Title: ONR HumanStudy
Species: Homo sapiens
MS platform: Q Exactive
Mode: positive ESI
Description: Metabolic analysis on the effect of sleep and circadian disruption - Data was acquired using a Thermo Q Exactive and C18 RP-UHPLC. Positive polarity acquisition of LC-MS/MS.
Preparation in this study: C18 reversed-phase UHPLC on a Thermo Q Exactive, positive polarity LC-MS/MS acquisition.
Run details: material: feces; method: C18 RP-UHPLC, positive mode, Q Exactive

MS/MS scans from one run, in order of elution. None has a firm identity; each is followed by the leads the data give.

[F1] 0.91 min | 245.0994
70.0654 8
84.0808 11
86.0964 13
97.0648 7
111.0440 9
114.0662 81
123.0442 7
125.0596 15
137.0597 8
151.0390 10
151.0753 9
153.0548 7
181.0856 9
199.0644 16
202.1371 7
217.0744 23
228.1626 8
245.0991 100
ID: Low-mass fragments fit 86.0964 C5H12N+, 84.0808 C5H10N+, 70.0654 C4H8N+. Often a marker: 86.0964 (leucine or isoleucine immonium); isomers are possible.

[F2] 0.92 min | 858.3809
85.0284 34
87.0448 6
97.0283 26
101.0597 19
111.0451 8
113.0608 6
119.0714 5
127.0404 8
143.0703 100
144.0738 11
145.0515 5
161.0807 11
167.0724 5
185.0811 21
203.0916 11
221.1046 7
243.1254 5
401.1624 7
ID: Tentative composition C33H64NO24+. Estimated probability 0.58.
Peaks: 203.0916: C9H15O5+; 185.0811: C9H13O4+; 161.0807: C7H13O4+; 143.0703: C7H11O3+; 101.0597: C5H9O2+; 97.0283: C5H5O2+; 87.0448: C4H7O2+; 85.0284: C4H5O2+

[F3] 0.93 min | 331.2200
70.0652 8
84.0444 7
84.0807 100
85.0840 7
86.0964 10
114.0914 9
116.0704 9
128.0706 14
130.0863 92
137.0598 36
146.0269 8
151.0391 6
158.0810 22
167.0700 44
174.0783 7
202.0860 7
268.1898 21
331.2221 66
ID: Tentative composition C16H31N2O5+. Estimated probability 0.66.
Peaks: 331.2221: precursor; 268.1898: C15H26NO3+ (loss of CH5NO2); 167.0700: C9H11O3+; 158.0810: C7H12NO3+; 151.0391: C8H7O3+; 137.0598: C8H9O2+; 130.0863: C6H12NO2+; 128.0706: C6H10NO2+; 116.0704: C5H10NO2+; 114.0914: C6H12NO+; 86.0964: C5H12N+; 84.0807: C5H10N+; 84.0444: C4H6NO+; 70.0652: C4H8N+

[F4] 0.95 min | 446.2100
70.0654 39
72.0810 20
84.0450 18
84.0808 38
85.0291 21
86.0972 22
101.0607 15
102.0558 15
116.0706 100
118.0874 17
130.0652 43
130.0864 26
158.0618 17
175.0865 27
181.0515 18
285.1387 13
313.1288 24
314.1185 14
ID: Ranked ion formulas (unconfirmed): C23H32N3O4S+ (score 0.42, explains 88%). Low-mass fragments fit 130.0652 C9H8N+, 116.0706 C5H10NO2+, 102.0558 C4H8NO2+, 86.0972 C5H12N+, 85.0291 C4H5O2+, 84.0808 C5H10N+, 84.0450 C4H6NO+, 72.0810 C4H10N+, 70.0654 C4H8N+. Often a marker: 130.0652 (indole methylene), 86.0972 (leucine or isoleucine immonium), 84.0808 (lysine or pipecolate immonium); isomers are possible.

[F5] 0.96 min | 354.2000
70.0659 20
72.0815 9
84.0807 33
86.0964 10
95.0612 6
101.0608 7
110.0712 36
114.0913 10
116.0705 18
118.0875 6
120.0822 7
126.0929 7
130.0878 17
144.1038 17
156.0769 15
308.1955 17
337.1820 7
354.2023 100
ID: Ranked ion formulas (unconfirmed): C17H28N3O5+ (score 0.14, explains 69%). Mass differences fit CH2O2 to 308.1955. Low-mass fragments fit 116.0705 C5H10NO2+, 95.0612 C5H7N2+, 86.0964 C5H12N+, 84.0807 C5H10N+, 72.0815 C4H10N+, 70.0659 C4H8N+. Often a marker: 86.0964 (leucine or isoleucine immonium), 84.0807 (lysine or pipecolate immonium), 70.0659 (proline immonium); isomers are possible.

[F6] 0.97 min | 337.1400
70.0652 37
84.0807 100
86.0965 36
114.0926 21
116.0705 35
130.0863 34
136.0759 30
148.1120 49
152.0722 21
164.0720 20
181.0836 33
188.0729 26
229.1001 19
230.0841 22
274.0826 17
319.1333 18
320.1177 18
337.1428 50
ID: Low-mass fragments fit 148.1120 C10H14N+, 136.0759 C8H10NO+, 116.0705 C5H10NO2+, 86.0965 C5H12N+, 84.0807 C5H10N+, 70.0652 C4H8N+. Often a marker: 136.0759 (tyrosine immonium), 86.0965 (leucine or isoleucine immonium), 84.0807 (lysine or pipecolate immonium); isomers are possible.

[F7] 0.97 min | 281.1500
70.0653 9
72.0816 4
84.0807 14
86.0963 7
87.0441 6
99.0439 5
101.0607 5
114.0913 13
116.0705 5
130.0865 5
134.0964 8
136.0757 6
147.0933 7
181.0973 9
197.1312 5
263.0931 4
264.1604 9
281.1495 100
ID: Tentative composition C14H21N2O4+. This spectrum alone may not be enough to confirm it. Estimated probability 0.57.
Peaks: 281.1495: precursor; 181.0973: C9H13N2O2+; 136.0757: C8H10NO+; 134.0964: C9H12N+; 130.0865: C6H12NO2+; 116.0705: C5H10NO2+; 114.0913: C6H12NO+; 101.0607: C5H9O2+; 99.0439: C5H7O2+; 87.0441: C4H7O2+; 86.0963: C5H12N+; 84.0807: C5H10N+; 72.0816: C4H10N+; 70.0653: C4H8N+
Ranked candidates for C14H21N2O4 [M]+: C[N+](C)(C)CC(=O)NC(Cc1ccc(O)cc1)C(=O)O (0.35); none of these (0.65)

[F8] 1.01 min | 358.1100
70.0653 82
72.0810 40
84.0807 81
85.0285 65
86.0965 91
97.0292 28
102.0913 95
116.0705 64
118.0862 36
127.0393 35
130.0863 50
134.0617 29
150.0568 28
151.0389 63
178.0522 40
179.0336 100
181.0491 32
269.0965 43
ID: Low-mass fragments fit 127.0393 C6H7O3+, 118.0862 C5H12NO2+, 116.0705 C5H10NO2+, 97.0292 C5H5O2+, 86.0965 C5H12N+, 85.0285 C4H5O2+, 84.0807 C5H10N+, 72.0810 C4H10N+, 70.0653 C4H8N+. Often a marker: 86.0965 (leucine or isoleucine immonium), 84.0807 (lysine or pipecolate immonium), 70.0653 (proline immonium); isomers are possible.

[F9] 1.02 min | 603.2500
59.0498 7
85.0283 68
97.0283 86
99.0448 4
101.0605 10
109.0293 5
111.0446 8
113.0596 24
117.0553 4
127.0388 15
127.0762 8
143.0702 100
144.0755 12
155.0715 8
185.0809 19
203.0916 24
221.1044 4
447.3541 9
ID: C24H43O17+; most likely C24H42O17 as [M+H]+. No structure assigned. Estimated probability 0.71.
Peaks: 203.0916: C9H15O5+; 185.0809: C9H13O4+; 143.0702: C7H11O3+; 127.0762: C7H11O2+; 127.0388: C6H7O3+; 117.0553: C5H9O3+; 113.0596: C6H9O2+; 111.0446: C6H7O2+; 109.0293: C6H5O2+; 101.0605: C5H9O2+; 97.0283: C5H5O2+; 85.0283: C4H5O2+; 59.0498: C3H7O+

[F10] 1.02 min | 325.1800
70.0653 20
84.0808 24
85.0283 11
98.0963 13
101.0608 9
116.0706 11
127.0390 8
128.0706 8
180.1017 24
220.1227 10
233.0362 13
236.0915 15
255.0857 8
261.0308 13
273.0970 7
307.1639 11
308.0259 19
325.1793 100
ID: Low-mass fragments fit 116.0706 C5H10NO2+, 98.0963 C6H12N+, 85.0283 C4H5O2+, 84.0808 C5H10N+, 70.0653 C4H8N+. Often a marker: 84.0808 (lysine or pipecolate immonium), 70.0653 (proline immonium); isomers are possible.

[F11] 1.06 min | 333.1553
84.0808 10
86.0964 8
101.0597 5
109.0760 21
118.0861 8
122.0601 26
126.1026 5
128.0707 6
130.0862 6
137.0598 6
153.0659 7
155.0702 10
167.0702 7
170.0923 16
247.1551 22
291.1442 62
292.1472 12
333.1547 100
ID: Tentative composition C16H21N4O4+. Estimated probability 0.86.
Peaks: 333.1547: precursor; 291.1442: C14H19N4O3+ (loss of C2H2O); 247.1551: C13H19N4O+ (loss of C3H2O3); 170.0923: C7H12N3O2+; 167.0702: C9H11O3+; 155.0702: C8H11O3+; 153.0659: C7H9N2O2+; 137.0598: C8H9O2+; 130.0862: C6H12NO2+; 128.0707: C6H10NO2+; 126.1026: C6H12N3+; 122.0601: C7H8NO+; 118.0861: C5H12NO2+; 109.0760: C6H9N2+; 101.0597: C5H9O2+; 86.0964: C5H12N+; 84.0808: C5H10N+

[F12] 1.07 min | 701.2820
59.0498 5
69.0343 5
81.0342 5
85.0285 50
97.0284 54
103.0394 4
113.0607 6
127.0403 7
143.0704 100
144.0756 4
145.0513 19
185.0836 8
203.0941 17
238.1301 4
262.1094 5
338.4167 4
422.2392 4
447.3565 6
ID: Low-mass fragments fit 113.0607 C6H9O2+, 85.0285 C4H5O2+, 69.0343 C4H5O+, 59.0498 C3H7O+.

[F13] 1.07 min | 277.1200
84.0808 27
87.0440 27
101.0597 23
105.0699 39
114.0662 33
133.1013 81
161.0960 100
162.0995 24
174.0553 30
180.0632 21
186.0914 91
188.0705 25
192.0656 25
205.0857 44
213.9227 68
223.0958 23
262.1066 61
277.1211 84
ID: Low-mass fragments fit 133.1013 C10H13+, 105.0699 C8H9+, 87.0440 C4H7O2+, 84.0808 C5H10N+. Often a marker: 84.0808 (lysine or pipecolate immonium); isomers are possible.

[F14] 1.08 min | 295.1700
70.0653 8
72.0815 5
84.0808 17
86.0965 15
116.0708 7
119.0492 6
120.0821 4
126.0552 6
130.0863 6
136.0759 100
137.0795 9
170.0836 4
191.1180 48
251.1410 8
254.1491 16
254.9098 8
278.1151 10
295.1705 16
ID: Low-mass fragments fit 116.0708 C5H10NO2+, 86.0965 C5H12N+, 84.0808 C5H10N+, 70.0653 C4H8N+. Often a marker: 84.0808 (lysine or pipecolate immonium); isomers are possible.

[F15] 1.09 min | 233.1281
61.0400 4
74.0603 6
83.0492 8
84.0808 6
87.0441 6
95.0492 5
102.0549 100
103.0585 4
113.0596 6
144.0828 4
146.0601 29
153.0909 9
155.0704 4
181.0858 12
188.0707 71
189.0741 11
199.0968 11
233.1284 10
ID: Tentatively 2-(dimethylamino)-3-(1H-indol-3-yl)propanoic acid, CN(C)C(Cc1c[nH]c2ccccc12)C(=O)O (C13H16N2O2, [M+H]+). Class: Indoles and derivatives. Estimated probability 0.68.
Peaks: 233.1284: precursor; 188.0707: C11H10NO2+ (loss of C2H7N); 153.0909: C9H13O2+ (loss of C4H4N2); 146.0601: C9H8NO+ (loss of C4H9NO); 113.0596: C6H9O2+; 102.0549: C4H8NO2+; 95.0492: C6H7O+; 87.0441: C4H7O2+; 84.0808: C5H10N+; 83.0492: C5H7O+; 74.0603: C3H8NO+
Ranked candidates for C13H16N2O2 [M+H]+: 2-(dimethylamino)-3-(1H-indol-3-yl)propanoic acid, CN(C)C(Cc1c[nH]c2ccccc12)C(=O)O (0.68); none of these (0.32)

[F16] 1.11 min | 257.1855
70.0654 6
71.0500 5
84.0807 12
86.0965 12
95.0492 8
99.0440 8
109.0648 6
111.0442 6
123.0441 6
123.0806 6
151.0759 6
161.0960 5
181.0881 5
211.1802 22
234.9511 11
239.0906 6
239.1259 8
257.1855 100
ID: Tentative composition C13H25N2O3+. Estimated probability 0.59.
Peaks: 257.1855: precursor; 211.1802: C12H23N2O+ (loss of CH2O2); 161.0960: C11H13O+ (loss of C2H12N2O2); 123.0441: C7H7O2+; 111.0442: C6H7O2+; 109.0648: C7H9O+; 99.0440: C5H7O2+; 95.0492: C6H7O+; 86.0965: C5H12N+; 84.0807: C5H10N+; 71.0500: C4H7O+; 70.0654: C4H8N+

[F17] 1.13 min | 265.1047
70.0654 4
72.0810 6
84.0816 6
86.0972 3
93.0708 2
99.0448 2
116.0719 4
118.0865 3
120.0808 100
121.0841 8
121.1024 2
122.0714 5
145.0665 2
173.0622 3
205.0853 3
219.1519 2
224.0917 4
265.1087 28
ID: Tentative composition C9H17N2O7+. This spectrum alone may not be enough to confirm it. Estimated probability 0.52.
Peaks: 120.0808: C8H10N+; 84.0816: C5H10N+; 72.0810: C4H10N+; 70.0654: C4H8N+

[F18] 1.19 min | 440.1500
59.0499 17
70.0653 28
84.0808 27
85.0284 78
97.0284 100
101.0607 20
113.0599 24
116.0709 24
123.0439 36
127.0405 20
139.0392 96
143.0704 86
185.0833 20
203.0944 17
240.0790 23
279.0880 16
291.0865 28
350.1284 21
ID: Ranked ion formulas (unconfirmed): C19H26N3O7S+ (score 0.13, explains 96%). Low-mass fragments fit 139.0392 C7H7O3+, 116.0709 C5H10NO2+, 101.0607 C5H9O2+, 85.0284 C4H5O2+, 84.0808 C5H10N+, 70.0653 C4H8N+, 59.0499 C3H7O+. Often a marker: 84.0808 (lysine or pipecolate immonium), 70.0653 (proline immonium); isomers are possible.

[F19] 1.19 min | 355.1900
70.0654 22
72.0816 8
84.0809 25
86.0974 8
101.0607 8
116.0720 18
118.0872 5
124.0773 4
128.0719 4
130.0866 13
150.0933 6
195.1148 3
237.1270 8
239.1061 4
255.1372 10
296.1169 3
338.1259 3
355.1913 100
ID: Mass differences fit C3H9N to 296.1169. Low-mass fragments fit 130.0866 C6H12NO2+, 118.0872 C5H12NO2+, 101.0607 C5H9O2+, 86.0974 C5H12N+, 84.0809 C5H10N+, 72.0816 C4H10N+, 70.0654 C4H8N+. Often a marker: 86.0974 (leucine or isoleucine immonium), 84.0809 (lysine or pipecolate immonium), 70.0654 (proline immonium); isomers are possible.

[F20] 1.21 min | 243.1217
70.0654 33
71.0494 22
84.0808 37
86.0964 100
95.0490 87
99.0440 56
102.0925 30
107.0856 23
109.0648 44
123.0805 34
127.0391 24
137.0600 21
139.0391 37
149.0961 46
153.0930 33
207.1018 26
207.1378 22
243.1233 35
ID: Mass differences fit 2 H2O to 207.1018. Low-mass fragments fit 107.0856 C8H11+, 86.0964 C5H12N+, 84.0808 C5H10N+, 70.0654 C4H8N+. Often a marker: 86.0964 (leucine or isoleucine immonium), 84.0808 (lysine or pipecolate immonium), 70.0654 (proline immonium); isomers are possible.

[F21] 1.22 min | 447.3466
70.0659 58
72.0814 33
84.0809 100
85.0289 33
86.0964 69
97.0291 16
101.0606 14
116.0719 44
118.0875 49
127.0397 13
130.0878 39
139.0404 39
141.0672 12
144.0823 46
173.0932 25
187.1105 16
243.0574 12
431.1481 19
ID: Low-mass fragments fit 127.0397 C6H7O3+, 101.0606 C5H9O2+, 97.0291 C5H5O2+, 86.0964 C5H12N+, 85.0289 C4H5O2+, 84.0809 C5H10N+, 72.0814 C4H10N+, 70.0659 C4H8N+. Often a marker: 86.0964 (leucine or isoleucine immonium), 84.0809 (lysine or pipecolate immonium), 70.0659 (proline immonium); isomers are possible.

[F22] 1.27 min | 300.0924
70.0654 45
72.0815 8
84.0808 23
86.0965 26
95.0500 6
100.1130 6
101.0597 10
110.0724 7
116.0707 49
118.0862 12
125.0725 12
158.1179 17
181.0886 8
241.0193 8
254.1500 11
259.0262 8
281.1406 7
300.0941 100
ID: Ranked ion formulas (unconfirmed): C9H18NO10+ (score 0.62, explains 72%). If C9H18NO10+: assigned ions: 241.0193 C6H9O10+, 101.0597 C5H9O2+, 95.0500 C6H7O+. Mass differences fit C3H9N to 241.0193.

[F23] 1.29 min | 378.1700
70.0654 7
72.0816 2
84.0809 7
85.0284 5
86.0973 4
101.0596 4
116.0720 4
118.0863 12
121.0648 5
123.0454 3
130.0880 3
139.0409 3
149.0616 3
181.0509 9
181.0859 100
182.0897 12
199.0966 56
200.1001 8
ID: Low-mass fragments fit 118.0863 C5H12NO2+, 85.0284 C4H5O2+, 84.0809 C5H10N+, 70.0654 C4H8N+.

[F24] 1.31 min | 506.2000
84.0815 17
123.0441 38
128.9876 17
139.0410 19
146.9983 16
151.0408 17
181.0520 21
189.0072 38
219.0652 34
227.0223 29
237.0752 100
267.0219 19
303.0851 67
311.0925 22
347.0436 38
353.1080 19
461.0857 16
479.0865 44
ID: Low-mass fragments fit 84.0815 C5H10N+. Often a marker: 84.0815 (lysine or pipecolate immonium); isomers are possible.

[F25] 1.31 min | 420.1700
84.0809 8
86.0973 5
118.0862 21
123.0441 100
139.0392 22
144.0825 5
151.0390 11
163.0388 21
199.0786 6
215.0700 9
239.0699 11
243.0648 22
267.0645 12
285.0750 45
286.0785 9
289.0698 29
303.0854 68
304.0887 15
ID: Low-mass fragments fit 139.0392 C7H7O3+, 118.0862 C5H12NO2+, 84.0809 C5H10N+.
